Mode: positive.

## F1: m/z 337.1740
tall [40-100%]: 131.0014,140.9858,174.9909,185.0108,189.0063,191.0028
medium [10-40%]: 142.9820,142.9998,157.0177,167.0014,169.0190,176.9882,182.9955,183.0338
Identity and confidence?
Likely metal adduct ion. This scan alone may not settle the call. Confidence 0.64. Retention 10.8 min.

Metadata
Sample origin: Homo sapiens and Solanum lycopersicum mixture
Instrument: maXis
Preparation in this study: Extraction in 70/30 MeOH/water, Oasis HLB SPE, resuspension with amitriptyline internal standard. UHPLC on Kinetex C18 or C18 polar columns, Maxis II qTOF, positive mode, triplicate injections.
Run details: extract: 70/30 methanol/water, SPE Oasis HLB; material: mixture of human serum (NIST SRM 1950), human fecal extracts and tomato seedling extract; serum percent: 20
Data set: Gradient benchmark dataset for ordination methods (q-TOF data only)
